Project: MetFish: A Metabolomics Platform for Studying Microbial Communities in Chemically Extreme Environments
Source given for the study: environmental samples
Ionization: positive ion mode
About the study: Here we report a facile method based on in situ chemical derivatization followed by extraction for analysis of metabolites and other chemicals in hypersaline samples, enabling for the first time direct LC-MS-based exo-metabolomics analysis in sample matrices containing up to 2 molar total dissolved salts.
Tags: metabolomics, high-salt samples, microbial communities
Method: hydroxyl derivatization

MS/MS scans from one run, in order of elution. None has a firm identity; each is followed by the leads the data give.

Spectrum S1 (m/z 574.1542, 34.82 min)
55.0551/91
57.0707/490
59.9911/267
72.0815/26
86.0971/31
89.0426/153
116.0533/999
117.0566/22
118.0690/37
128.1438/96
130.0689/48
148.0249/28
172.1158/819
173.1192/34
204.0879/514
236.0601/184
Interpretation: Fragments with one fitting formula: 128.1438 C8H18N+, 57.0707 C4H9+. Formula: undetermined. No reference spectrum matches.

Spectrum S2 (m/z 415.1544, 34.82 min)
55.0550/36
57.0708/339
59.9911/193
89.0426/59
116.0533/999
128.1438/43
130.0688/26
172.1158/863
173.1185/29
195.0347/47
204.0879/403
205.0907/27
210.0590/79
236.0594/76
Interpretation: Tentative formulas, best first: C18H27N2O7S+ 0.17. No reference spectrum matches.

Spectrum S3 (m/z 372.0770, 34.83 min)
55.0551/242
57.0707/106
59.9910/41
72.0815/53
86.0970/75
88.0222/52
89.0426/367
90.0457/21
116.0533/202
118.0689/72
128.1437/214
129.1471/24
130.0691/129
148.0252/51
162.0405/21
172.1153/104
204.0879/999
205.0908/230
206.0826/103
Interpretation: Fragments with one fitting formula: 128.1437 C8H18N+, 86.0970 C5H12N+, 72.0815 C4H10N+, 57.0707 C4H9+. Formula: undetermined. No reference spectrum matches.

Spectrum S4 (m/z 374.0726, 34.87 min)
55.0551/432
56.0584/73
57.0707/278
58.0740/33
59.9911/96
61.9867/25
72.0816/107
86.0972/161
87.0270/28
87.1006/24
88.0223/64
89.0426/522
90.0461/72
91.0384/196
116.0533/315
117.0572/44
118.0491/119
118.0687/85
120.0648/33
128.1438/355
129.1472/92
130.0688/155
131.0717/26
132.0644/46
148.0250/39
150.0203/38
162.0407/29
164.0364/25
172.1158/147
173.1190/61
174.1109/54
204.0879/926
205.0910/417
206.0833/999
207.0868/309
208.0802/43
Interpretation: Fragments with one fitting formula: 128.1438 C8H18N+, 86.0972 C5H12N+, 72.0816 C4H10N+. Possible markers: 86.0972 (leucine or isoleucine immonium). Formula: undetermined. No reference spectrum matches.

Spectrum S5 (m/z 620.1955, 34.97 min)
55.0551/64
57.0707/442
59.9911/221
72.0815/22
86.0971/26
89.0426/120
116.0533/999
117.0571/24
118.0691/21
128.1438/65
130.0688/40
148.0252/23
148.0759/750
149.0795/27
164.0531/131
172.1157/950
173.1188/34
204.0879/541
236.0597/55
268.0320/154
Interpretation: Fragments with one fitting formula: 128.1438 C8H18N+, 57.0707 C4H9+. Formula: undetermined. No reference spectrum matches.

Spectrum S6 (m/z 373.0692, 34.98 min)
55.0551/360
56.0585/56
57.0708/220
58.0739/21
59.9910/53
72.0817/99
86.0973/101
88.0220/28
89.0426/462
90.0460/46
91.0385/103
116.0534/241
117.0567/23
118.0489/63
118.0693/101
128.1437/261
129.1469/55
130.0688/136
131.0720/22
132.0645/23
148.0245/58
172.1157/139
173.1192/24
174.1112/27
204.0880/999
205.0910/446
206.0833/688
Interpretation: Fragments with one fitting formula: 128.1437 C8H18N+, 86.0973 C5H12N+, 72.0817 C4H10N+. Formula: undetermined. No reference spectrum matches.

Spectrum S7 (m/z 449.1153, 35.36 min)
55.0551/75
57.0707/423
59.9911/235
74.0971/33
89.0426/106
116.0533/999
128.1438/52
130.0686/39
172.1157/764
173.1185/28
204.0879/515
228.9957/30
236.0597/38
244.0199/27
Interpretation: Fragments with one fitting formula: 128.1438 C8H18N+, 57.0707 C4H9+. Formula: undetermined. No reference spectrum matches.

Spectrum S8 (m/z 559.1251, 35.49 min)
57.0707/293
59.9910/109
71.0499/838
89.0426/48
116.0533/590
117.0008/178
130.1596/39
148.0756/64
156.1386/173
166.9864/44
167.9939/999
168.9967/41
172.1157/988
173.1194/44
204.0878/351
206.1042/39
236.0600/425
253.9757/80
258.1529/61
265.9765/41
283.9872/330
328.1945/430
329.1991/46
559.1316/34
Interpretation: Fragments with one fitting formula: 71.0499 C4H7O+, 57.0707 C4H9+. Formula: undetermined. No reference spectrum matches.

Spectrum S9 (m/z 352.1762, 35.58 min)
55.0550/62 [C4H7+]
57.0707/33
69.0707/267 [C5H9+]
71.0863/41 [C5H11+]
83.0862/134 [C6H11+]
85.1017/25
97.1019/138 [C7H13+]
111.1173/92 [C8H15+]
130.1592/48 [C8H20N+]
167.9939/999 [C7H6NS2+ (loss of C12H24O)]
168.9969/36
334.1665/172 [C19H28NS2+ (loss of H2O)]
Interpretation: Tentatively 1-(1,3-benzothiazol-2-ylsulfanyl)dodecan-2-ol, CCCCCCCCCCC(O)CSc1nc2ccccc2s1 or a related isomer (C19H29NOS2, [M+H]+).
Chance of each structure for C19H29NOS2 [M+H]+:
  1-(1,3-benzothiazol-2-ylsulfanyl)dodecan-2-ol, CCCCCCCCCCC(O)CSc1nc2ccccc2s1 29%
  CCCCCCCCCC(C)(O)CSc1nc2ccccc2s1 (in silico) 3%
  something else 68%

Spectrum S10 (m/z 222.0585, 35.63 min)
57.0707/110
116.0533/51
138.0663/32
139.0505/24
149.0235/166
172.1155/39
177.0552/29
194.0274/904 [C9H8NO2S+ (loss of C2H4)]
195.0304/41
222.0587/999 [C11H12NO2S+ (precursor)]
Interpretation: Tentative composition C11H12NO2S+.

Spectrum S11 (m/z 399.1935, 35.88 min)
57.0707/440 [C4H9+]
59.9911/201 [CH2NS+]
116.0534/999 [C5H10NS+]
172.1158/611 [C9H18NS+]
Interpretation: Tentative composition C18H36N2NaS3+.
Chance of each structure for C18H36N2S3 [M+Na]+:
  dibutylcarbamothioyl N,N-dibutylcarbamodithioate, CCCCN(CCCC)C(=S)SC(=S)N(CCCC)CCCC 27%
  something else 73%

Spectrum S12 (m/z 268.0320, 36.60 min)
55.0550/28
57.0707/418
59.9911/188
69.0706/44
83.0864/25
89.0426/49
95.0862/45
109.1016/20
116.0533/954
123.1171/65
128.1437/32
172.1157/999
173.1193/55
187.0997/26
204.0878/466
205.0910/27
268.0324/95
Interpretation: Fragments with one fitting formula: 57.0707 C4H9+. Formula: undetermined. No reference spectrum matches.

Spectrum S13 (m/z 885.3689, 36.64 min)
83.0498/83 [C5H7O+]
91.0549/290 [C7H7+]
119.0859/999 [C9H11+]
120.0892/39
337.0244/24
377.0555/107
453.0859/23
493.1185/30
495.1340/21
531.1338/23
571.1656/97 [C29H33O8P2+]
611.1968/41
649.2123/60
689.2435/74
729.2752/24
Interpretation: Tentatively CC(C)(c1ccccc1)c1ccc(OP2(=O)OCC3(CO2)COP(=O)(Oc2ccc(C(C)(C)c4ccccc4)cc2C(C)(C)c2ccccc2)OC3)c(C(C)(C)c2ccccc2)c1 or a related isomer (C53H58O8P2, [M+H]+).
Chance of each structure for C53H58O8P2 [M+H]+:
  CC(C)(c1ccccc1)c1ccc(OP2(=O)OCC3(CO2)COP(=O)(Oc2ccc(C(C)(C)c4ccccc4)cc2C(C)(C)c2ccccc2)OC3)c(C(C)(C)c2ccccc2)c1 35%
  something else 65%

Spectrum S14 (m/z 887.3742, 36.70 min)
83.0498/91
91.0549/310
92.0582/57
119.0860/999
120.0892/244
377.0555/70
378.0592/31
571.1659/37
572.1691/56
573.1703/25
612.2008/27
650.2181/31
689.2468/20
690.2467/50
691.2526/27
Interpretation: Tentative composition C53H59O8P2+. What was isolated is the M+2 isotope of that ion.

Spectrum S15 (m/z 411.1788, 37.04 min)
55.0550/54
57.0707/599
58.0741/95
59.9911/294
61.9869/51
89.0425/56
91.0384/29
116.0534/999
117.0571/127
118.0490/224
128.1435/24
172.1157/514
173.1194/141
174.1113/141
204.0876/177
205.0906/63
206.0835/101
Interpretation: Fragments with one fitting formula: 57.0707 C4H9+, 55.0550 C4H7+. Formula: undetermined. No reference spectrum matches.

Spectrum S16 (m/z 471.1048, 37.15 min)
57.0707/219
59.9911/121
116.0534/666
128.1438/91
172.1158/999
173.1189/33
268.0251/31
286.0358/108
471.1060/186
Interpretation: Reads as aluminium adduct ion (AlC17H25O12Na+).
